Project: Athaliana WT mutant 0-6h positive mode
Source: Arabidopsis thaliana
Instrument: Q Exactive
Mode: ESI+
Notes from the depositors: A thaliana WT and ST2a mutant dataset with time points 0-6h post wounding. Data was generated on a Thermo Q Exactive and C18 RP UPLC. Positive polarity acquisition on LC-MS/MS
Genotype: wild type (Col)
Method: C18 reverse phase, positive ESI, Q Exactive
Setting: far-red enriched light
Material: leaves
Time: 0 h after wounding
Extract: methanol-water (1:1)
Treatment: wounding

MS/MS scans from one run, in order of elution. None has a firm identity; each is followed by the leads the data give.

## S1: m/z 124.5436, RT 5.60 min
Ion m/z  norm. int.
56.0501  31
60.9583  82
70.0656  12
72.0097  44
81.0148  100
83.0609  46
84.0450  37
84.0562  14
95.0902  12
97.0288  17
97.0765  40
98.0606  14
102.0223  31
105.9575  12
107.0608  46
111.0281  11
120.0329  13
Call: Not annotated.

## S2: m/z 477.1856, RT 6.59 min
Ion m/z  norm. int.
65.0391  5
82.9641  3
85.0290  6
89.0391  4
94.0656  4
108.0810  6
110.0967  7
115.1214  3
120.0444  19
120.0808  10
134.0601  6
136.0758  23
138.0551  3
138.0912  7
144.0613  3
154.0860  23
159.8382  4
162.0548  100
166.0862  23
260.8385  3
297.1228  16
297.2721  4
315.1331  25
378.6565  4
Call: Losses from the precursor: C6H12O6 to 297.1228. Fragments with one fitting formula: 120.0808 C8H10N+, 110.0967 C7H12N+, 108.0810 C7H10N+. Ranked ion formulas (unconfirmed): C23H29N2O9+, score 0.48.

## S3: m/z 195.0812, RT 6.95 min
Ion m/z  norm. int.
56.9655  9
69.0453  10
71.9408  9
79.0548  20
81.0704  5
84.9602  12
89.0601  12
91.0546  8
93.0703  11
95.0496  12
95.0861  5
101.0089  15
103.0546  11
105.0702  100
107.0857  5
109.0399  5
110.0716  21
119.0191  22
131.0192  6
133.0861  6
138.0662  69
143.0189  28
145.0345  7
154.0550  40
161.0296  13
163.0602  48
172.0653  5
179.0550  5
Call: Fragments with one fitting formula: 133.0861 C6H13O3+, 103.0546 C8H7+, 89.0601 C4H9O2+.

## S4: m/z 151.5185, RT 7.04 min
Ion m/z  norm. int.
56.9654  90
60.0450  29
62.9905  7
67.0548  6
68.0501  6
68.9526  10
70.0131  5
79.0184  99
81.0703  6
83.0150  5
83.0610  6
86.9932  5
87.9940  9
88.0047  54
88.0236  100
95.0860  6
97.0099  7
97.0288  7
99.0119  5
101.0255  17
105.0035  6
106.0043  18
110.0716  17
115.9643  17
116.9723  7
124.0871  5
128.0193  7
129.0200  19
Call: Unknown.

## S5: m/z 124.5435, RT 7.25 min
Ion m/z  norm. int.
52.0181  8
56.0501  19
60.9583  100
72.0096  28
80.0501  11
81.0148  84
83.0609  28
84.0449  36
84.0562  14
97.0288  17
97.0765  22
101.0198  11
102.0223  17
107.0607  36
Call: Unknown.

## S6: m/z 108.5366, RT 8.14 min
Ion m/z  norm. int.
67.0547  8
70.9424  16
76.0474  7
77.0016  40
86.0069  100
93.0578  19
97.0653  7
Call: No annotation.

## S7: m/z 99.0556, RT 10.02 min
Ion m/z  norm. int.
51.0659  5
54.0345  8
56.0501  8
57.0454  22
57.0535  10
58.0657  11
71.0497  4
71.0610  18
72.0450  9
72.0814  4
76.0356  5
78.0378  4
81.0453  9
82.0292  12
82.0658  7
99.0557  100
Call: Losses from the precursor: NH3 to 82.0292, HCN to 72.0450, CO to 71.0610, C2H2O to 57.0454. Likely formula C4H6N2O ([M+H]+, ion C4H7N2O+).
Chance of each structure for C4H6N2O [M+H]+: 3-amino-1,3-dihydropyrrol-2-one, NC1C=CNC1=O 7%; 4,6-dihydro-1H-pyridazin-5-one, O=C1CC=NNC1 4%; 2,5-diazabicyclo[2.2.0]hexan-3-one, O=C1NC2CNC12 3%; 4-iminopyrrolidin-2-one, N=C1CNC(=O)C1 3%; 1,5-diazaspiro[2.3]hexan-4-one, O=C1NCC12CN2 3%; not listed 80%

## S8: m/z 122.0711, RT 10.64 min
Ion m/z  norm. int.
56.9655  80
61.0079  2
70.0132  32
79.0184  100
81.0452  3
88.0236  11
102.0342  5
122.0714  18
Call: Tentative composition C6H8N3+. This spectrum alone may not be enough to confirm it. Some main peaks are unassigned, so the spectrum may be mixed.
